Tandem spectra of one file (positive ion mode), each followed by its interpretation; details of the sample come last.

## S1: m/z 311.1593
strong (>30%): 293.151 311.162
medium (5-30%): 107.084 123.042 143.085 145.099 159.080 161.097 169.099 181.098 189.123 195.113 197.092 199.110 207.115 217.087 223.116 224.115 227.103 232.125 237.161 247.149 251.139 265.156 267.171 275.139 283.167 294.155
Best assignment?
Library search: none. Ranked ion formulas (unconfirmed): C15H23N2O5+, score 0.71; C13H28O6P+, score 0.22. If right, neutral C15H22N2O5, [M+H]+. If C15H23N2O5+: fragment formulas: 293.151 C15H21N2O4+, 283.167 C14H23N2O4+, 275.139 C15H19N2O3+, 267.171 C14H23N2O3+, 265.156 C14H21N2O3+, 251.139 C13H19N2O3+, 237.161 C13H21N2O2+, 227.103 C10H15N2O4+, 217.087 C13H13O3+, 199.110 C14H15O+, 197.092 C9H13N2O3+, 195.113 C10H15N2O2+, 189.123 C8H17N2O3+, 181.098 C9H13N2O2+, 169.099 C13H13+, 161.097 C11H13O+, 159.080 C11H11O+, 143.085 C11H11+, 123.042 C7H7O2+, 107.084 C8H11+. Mass differences fit 2 H2O to 275.139, CH2O2 to 265.156, C2H4O2 to 251.139, C2H2O3 to 237.161. Observed at 10.5 min.

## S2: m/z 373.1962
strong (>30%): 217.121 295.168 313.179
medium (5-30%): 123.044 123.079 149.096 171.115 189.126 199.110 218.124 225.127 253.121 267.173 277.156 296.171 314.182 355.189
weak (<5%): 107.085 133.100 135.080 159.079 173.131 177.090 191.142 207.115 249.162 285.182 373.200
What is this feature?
Ion formula probably C22H29O5+. Confidence 0.55. Observed at 11.0 min.
Annotated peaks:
  373.200 = precursor
  355.189 = C22H27O4+ (loss of H2O)
  313.179 = C20H25O3+ (loss of C2H4O2)
  295.168 = C20H23O2+ (loss of C2H6O3)
  277.156 = C20H21O+ (loss of C2H8O4)
  267.173 = C19H23O+
  253.121 = C17H17O2+
  225.127 = C16H17O+
  217.121 = C14H17O2+
  199.110 = C14H15O+
  191.142 = C13H19O+
  189.126 = C13H17O+
  177.090 = C11H13O2+
  171.115 = C13H15+
  149.096 = C10H13O+
  133.100 = C10H13+
  123.079 = C8H11O+
  123.044 = C7H7O2+

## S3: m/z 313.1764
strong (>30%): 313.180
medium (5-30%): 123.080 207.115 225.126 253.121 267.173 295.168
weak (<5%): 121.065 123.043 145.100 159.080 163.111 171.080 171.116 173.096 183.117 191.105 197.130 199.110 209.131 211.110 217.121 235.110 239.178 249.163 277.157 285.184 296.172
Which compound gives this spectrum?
Ion formula probably C20H25O3+. This scan alone may not settle the call. Confidence 0.84. Observed at 10.7 min.
Annotated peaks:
  313.180 = precursor
  295.168 = C20H23O2+ (loss of H2O)
  285.184 = C19H25O2+ (loss of CO)
  277.157 = C20H21O+ (loss of 2 H2O)
  267.173 = C19H23O+ (loss of CH2O2)
  253.121 = C17H17O2+ (loss of C3H8O)
  249.163 = C19H21+ (loss of CH2O2 + H2O)
  239.178 = C18H23+ (loss of C2H2O3)
  235.110 = C17H15O+ (loss of C3H10O2)
  225.126 = C16H17O+ (loss of C4H8O2)
  217.121 = C14H17O2+ (loss of C6H8O)
  211.110 = C15H15O+
  209.131 = C16H17+
  207.115 = C16H15+
  199.110 = C14H15O+
  197.130 = C15H17+
  191.105 = C12H15O2+
  183.117 = C14H15+
  173.096 = C12H13O+
  171.116 = C13H15+
  171.080 = C12H11O+
  163.111 = C11H15O+
  159.080 = C11H11O+
  145.100 = C11H13+
  123.080 = C8H11O+
  123.043 = C7H7O2+
  121.065 = C8H9O+

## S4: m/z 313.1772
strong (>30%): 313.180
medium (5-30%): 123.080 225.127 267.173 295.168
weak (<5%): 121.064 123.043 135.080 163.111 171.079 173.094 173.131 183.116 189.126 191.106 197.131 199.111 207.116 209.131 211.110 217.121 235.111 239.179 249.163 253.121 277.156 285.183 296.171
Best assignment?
The ion is C20H25O3+. This scan alone may not settle the call. Confidence 0.91. Observed at 11.0 min.
Annotated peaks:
  313.180 = precursor
  295.168 = C20H23O2+ (loss of H2O)
  285.183 = C19H25O2+ (loss of CO)
  277.156 = C20H21O+ (loss of 2 H2O)
  267.173 = C19H23O+ (loss of CH2O2)
  253.121 = C17H17O2+ (loss of C3H8O)
  249.163 = C19H21+ (loss of CH2O2 + H2O)
  239.179 = C18H23+ (loss of C2H2O3)
  235.111 = C17H15O+ (loss of C3H10O2)
  225.127 = C16H17O+ (loss of C4H8O2)
  217.121 = C14H17O2+ (loss of C6H8O)
  211.110 = C15H15O+
  209.131 = C16H17+
  207.116 = C16H15+
  199.111 = C14H15O+
  197.131 = C15H17+
  191.106 = C12H15O2+
  189.126 = C13H17O+
  183.116 = C14H15+
  173.131 = C13H17+
  173.094 = C12H13O+
  171.079 = C12H11O+
  163.111 = C11H15O+
  135.080 = C9H11O+
  123.080 = C8H11O+
  123.043 = C7H7O2+
  121.064 = C8H9O+

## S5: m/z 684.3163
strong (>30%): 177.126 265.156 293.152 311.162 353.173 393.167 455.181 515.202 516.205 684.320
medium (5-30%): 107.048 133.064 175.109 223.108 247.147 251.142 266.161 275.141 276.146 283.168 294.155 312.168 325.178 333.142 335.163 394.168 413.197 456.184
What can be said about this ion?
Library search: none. Ranked ion formulas (unconfirmed): C33H51NO12P+, score 0.15; C40H46NO9+, score 0.11. Observed at 10.9 min.

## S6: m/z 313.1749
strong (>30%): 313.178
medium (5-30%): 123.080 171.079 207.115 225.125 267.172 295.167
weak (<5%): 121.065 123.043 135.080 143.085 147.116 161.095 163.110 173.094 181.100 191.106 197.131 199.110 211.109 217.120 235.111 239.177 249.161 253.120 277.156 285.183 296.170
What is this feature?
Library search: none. Ranked ion formulas (unconfirmed): C15H25N2O5+, score 0.85. If right, neutral C15H24N2O5, [M+H]+. If C15H25N2O5+: peaks explained: 295.167 C15H23N2O4+, 285.183 C14H25N2O4+, 277.156 C15H21N2O3+, 267.172 C14H23N2O3+, 253.120 C12H17N2O4+, 249.161 C14H21N2O2+, 239.177 C13H23N2O2+, 225.125 C11H17N2O3+, 211.109 C10H15N2O3+, 207.115 C11H15N2O2+, 199.110 C14H15O+, 191.106 C12H15O2+, 181.100 C14H13+, 173.094 C7H13N2O3+, 171.079 C12H11O+, 163.110 C11H15O+, 161.095 C11H13O+, 147.116 C11H15+, 143.085 C11H11+, 135.080 C9H11O+, 123.080 C8H11O+, 123.043 C7H7O2+, 121.065 C8H9O+. Mass differences fit CH2O2 + H2O to 249.161. Observed at 10.6 min.

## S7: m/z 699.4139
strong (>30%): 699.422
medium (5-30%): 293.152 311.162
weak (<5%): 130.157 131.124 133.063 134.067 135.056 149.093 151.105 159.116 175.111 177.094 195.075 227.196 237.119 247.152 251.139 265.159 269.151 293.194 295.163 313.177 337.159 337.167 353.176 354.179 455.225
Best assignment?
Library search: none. Ranked ion formulas (unconfirmed): C42H53F2N4O3+, score 0.30. Observed at 10.8 min.

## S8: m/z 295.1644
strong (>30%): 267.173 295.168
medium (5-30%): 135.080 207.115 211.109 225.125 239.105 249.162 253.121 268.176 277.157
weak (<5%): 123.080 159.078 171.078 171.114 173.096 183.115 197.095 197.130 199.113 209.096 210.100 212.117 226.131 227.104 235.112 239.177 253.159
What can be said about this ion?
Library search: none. Ranked ion formulas (unconfirmed): C13H28O5P+, score 0.37. Observed at 10.8 min.

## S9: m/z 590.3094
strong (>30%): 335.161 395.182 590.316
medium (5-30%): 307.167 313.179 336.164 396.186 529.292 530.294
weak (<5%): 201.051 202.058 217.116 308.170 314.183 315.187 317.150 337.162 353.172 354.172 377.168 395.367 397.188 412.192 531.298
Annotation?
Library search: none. Ranked ion formulas (unconfirmed): C28H49NO10P+, score 0.18. Observed at 11.0 min.

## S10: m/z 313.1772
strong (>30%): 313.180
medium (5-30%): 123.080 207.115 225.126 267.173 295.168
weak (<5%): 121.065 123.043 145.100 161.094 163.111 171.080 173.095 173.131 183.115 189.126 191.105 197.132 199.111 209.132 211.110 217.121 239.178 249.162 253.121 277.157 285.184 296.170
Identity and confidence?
Ion formula probably C20H25O3+. This scan alone may not settle the call. Confidence 0.87. Observed at 10.7 min.
Annotated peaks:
  313.180 = precursor
  295.168 = C20H23O2+ (loss of H2O)
  285.184 = C19H25O2+ (loss of CO)
  277.157 = C20H21O+ (loss of 2 H2O)
  267.173 = C19H23O+ (loss of CH2O2)
  253.121 = C17H17O2+ (loss of C3H8O)
  249.162 = C19H21+ (loss of CH2O2 + H2O)
  239.178 = C18H23+ (loss of C2H2O3)
  225.126 = C16H17O+ (loss of C4H8O2)
  217.121 = C14H17O2+ (loss of C6H8O)
  211.110 = C15H15O+
  209.132 = C16H17+
  207.115 = C16H15+
  199.111 = C14H15O+
  197.132 = C15H17+
  191.105 = C12H15O2+
  189.126 = C13H17O+
  183.115 = C14H15+
  173.131 = C13H17+
  173.095 = C12H13O+
  171.080 = C12H11O+
  163.111 = C11H15O+
  161.094 = C11H13O+
  145.100 = C11H13+
  123.080 = C8H11O+
  123.043 = C7H7O2+
  121.065 = C8H9O+

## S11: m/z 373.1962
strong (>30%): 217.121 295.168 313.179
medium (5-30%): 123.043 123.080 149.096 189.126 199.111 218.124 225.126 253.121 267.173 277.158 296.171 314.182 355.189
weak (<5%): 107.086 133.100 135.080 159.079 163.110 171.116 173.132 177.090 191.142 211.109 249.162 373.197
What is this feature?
Ion formula probably C22H29O5+. Confidence 0.55. Observed at 10.7 min.
Annotated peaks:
  373.197 = precursor
  355.189 = C22H27O4+ (loss of H2O)
  313.179 = C20H25O3+ (loss of C2H4O2)
  295.168 = C20H23O2+ (loss of C2H6O3)
  277.158 = C20H21O+ (loss of C2H8O4)
  267.173 = C19H23O+
  253.121 = C17H17O2+
  225.126 = C16H17O+
  217.121 = C14H17O2+
  199.111 = C14H15O+
  191.142 = C13H19O+
  189.126 = C13H17O+
  173.132 = C13H17+
  171.116 = C13H15+
  149.096 = C10H13O+
  133.100 = C10H13+
  123.080 = C8H11O+
  123.043 = C7H7O2+

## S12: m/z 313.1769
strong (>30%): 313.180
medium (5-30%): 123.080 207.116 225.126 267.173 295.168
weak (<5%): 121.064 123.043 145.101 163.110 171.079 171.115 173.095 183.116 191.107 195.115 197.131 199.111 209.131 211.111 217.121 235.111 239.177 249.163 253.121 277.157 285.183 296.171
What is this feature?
The ion is C20H25O3+. This scan alone may not settle the call. Confidence 0.92. Observed at 11.0 min.
Annotated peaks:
  313.180 = precursor
  295.168 = C20H23O2+ (loss of H2O)
  285.183 = C19H25O2+ (loss of CO)
  277.157 = C20H21O+ (loss of 2 H2O)
  267.173 = C19H23O+ (loss of CH2O2)
  253.121 = C17H17O2+ (loss of C3H8O)
  249.163 = C19H21+ (loss of CH2O2 + H2O)
  239.177 = C18H23+ (loss of C2H2O3)
  235.111 = C17H15O+ (loss of C3H10O2)
  225.126 = C16H17O+ (loss of C4H8O2)
  217.121 = C14H17O2+ (loss of C6H8O)
  211.111 = C15H15O+
  209.131 = C16H17+
  207.116 = C16H15+
  199.111 = C14H15O+
  197.131 = C15H17+
  195.115 = C15H15+
  191.107 = C12H15O2+
  183.116 = C14H15+
  173.095 = C12H13O+
  171.115 = C13H15+
  171.079 = C12H11O+
  163.110 = C11H15O+
  145.101 = C11H13+
  123.080 = C8H11O+
  123.043 = C7H7O2+
  121.064 = C8H9O+

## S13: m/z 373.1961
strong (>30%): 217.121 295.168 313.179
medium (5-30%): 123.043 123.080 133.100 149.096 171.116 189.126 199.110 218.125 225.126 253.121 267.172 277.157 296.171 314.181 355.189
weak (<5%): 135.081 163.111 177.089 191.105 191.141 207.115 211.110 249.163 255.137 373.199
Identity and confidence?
Ion formula probably C22H29O5+. Confidence 0.55. Observed at 11.0 min.
Annotated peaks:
  373.199 = precursor
  355.189 = C22H27O4+ (loss of H2O)
  313.179 = C20H25O3+ (loss of C2H4O2)
  295.168 = C20H23O2+ (loss of C2H6O3)
  277.157 = C20H21O+ (loss of C2H8O4)
  267.172 = C19H23O+
  253.121 = C17H17O2+
  249.163 = C19H21+
  225.126 = C16H17O+
  217.121 = C14H17O2+
  199.110 = C14H15O+
  189.126 = C13H17O+
  177.089 = C11H13O2+
  171.116 = C13H15+
  149.096 = C10H13O+
  133.100 = C10H13+
  123.080 = C8H11O+
  123.043 = C7H7O2+

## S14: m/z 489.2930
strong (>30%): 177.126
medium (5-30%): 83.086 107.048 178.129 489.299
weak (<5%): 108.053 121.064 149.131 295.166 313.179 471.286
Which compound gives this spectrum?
Ion formula probably C30H42NaO4+. This ion alone may not settle the call. Confidence 0.52. Observed at 10.6 min.
Annotated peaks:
  489.299 = precursor
  107.048 = C7H7O+
  83.086 = C6H11+

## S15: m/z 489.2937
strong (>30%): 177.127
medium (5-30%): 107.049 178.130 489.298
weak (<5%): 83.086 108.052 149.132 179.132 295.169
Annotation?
Ion formula probably C32H41O4+. This ion alone may not settle the call. Confidence 0.64. Observed at 10.8 min.
Annotated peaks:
  489.298 = precursor
  177.127 = C12H17O+
  107.049 = C7H7O+
  83.086 = C6H11+

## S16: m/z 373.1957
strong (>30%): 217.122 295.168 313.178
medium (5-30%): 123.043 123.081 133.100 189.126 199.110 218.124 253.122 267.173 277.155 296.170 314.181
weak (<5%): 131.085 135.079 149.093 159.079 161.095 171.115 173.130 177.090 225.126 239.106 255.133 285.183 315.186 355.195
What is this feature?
Ion formula probably C22H29O5+. Confidence 0.55. Observed at 10.6 min.
Annotated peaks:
  313.178 = C20H25O3+ (loss of C2H4O2)
  295.168 = C20H23O2+ (loss of C2H6O3)
  277.155 = C20H21O+ (loss of C2H8O4)
  267.173 = C19H23O+
  253.122 = C17H17O2+
  225.126 = C16H17O+
  217.122 = C14H17O2+
  199.110 = C14H15O+
  189.126 = C13H17O+
  173.130 = C13H17+
  159.079 = C11H11O+
  133.100 = C10H13+
  123.081 = C8H11O+
  123.043 = C7H7O2+

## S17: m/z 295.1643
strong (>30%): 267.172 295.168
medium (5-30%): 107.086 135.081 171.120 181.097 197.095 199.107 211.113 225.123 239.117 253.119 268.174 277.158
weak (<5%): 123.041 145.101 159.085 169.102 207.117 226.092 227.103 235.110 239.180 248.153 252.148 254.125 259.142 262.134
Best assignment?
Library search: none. Ranked ion formulas (unconfirmed): C15H23N2O4+, score 0.30. Mass differences fit C3H6 to 253.119. Small ions: 107.086 C8H11+. Observed at 10.9 min.

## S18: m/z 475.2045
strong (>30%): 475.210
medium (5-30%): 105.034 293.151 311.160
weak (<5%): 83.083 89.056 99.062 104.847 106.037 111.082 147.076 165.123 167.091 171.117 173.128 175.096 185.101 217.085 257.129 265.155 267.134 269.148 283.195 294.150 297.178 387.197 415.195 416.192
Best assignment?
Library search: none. No formula scored well. Small ions: 111.082 C7H11O+. Observed at 10.5 min.

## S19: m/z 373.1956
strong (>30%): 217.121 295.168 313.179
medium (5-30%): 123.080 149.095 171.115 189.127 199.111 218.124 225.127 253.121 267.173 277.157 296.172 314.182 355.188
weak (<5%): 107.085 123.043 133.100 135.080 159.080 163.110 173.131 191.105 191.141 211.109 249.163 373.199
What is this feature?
Ion formula probably C22H29O5+. Confidence 0.55. Observed at 10.7 min.
Annotated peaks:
  373.199 = precursor
  355.188 = C22H27O4+ (loss of H2O)
  313.179 = C20H25O3+ (loss of C2H4O2)
  295.168 = C20H23O2+ (loss of C2H6O3)
  277.157 = C20H21O+ (loss of C2H8O4)
  267.173 = C19H23O+
  253.121 = C17H17O2+
  249.163 = C19H21+
  225.127 = C16H17O+
  217.121 = C14H17O2+
  199.111 = C14H15O+
  191.141 = C13H19O+
  189.127 = C13H17O+
  171.115 = C13H15+
  149.095 = C10H13O+
  133.100 = C10H13+
  123.080 = C8H11O+
  123.043 = C7H7O2+

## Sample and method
Source: Euphorbia lathyris
Instrument: Maxis II q-TOF
Study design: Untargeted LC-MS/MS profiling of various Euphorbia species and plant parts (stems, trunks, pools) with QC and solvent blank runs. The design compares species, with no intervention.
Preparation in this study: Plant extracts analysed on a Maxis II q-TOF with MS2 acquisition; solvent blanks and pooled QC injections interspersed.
Material: stem
Title: Various plant parts
